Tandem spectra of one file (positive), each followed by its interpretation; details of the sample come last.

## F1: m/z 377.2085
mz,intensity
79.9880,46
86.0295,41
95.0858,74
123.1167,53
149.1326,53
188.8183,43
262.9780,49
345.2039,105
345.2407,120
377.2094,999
The ion is C20H34KO4+. This ion alone may not settle the call. Retention 19.8 min.

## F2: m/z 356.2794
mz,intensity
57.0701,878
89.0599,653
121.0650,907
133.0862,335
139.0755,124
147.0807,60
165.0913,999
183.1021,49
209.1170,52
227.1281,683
[M+NH4]+ of C20H34O4, probably CC(C)(C)CC(C)(C)c1ccc(OCCOCCOCCO)cc1. Class: Benzene and substituted derivatives. Retention 19.8 min.
Peak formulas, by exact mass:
57.0701 C4H9+ (*C(C)(C)C)
121.0650 C8H9O+
139.0755 C8H11O2+
147.0807 C10H11O+
165.0913 C10H13O2+ (C10H25NO2 lost)
183.1021 C10H15O3+ (C10H23NO lost)
227.1281 C12H19O4+ (*c1ccc(OCCOCCOCCO)cc1)
Chance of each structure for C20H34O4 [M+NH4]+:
CC(C)(C)CC(C)(C)c1ccc(OCCOCCOCCO)cc1: 72%
other: 28%

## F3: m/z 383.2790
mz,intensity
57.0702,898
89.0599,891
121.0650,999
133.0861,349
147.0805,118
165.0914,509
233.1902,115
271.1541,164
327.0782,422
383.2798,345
[M+H]+ of C22H38O5, probably Triton X-45(n=4), CC(C)(C)CC(C)(C)c1ccc(OCCOCCOCCOCCO)cc1. Class: Benzene and substituted derivatives. Retention 19.9 min.
Peak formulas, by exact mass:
57.0702 C4H9+ (*C(C)(C)C)
121.0650 C8H9O+
147.0805 C10H11O+
165.0914 C10H13O2+
233.1902 C16H25O+ (*CCOc1ccc(C(C)(C)CC(C)(C)C)cc1)
271.1541 C14H23O5+ (*c1ccc(OCCOCCOCCOCCO)cc1)
383.2798 C22H39O5+ (precursor)
Chance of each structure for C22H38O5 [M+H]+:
Triton X-45(n=4), CC(C)(C)CC(C)(C)c1ccc(OCCOCCOCCOCCO)cc1: 75%
other: 25%

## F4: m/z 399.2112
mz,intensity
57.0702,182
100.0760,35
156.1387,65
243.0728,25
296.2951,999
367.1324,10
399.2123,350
Low-mass fragments fit 156.1387 C9H18NO+, 57.0702 C4H9+. Retention 20.7 min.

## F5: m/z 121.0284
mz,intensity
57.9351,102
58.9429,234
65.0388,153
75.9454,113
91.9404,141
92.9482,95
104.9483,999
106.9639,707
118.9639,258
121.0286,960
Best ion formula, uncertain: C7H5O2+. Some main peaks are unassigned, so the spectrum may be mixed. Retention 22.3 min.

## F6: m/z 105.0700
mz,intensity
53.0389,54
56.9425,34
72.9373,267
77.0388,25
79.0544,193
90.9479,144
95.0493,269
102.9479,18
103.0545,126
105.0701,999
Best ion formula, uncertain: C8H9+. Retention 26.2 min.

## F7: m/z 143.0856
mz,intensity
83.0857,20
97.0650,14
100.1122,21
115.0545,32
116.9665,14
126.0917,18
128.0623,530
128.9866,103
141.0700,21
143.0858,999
Best ion formula, uncertain: C11H11+. May be an in-source fragment. Retention 28.8 min.
Peak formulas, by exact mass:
115.0545 C9H7+ (C2H4 lost)
128.0623 C10H8+•
143.0858 C11H11+ (precursor)

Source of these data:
Instrument: Q Exactive HF
Method: LC-HRMS Q Exactive HF, positive mode
Material: river surface water
Extract: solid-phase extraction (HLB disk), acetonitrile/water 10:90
Setting: river, Luxembourg monitoring
Dataset: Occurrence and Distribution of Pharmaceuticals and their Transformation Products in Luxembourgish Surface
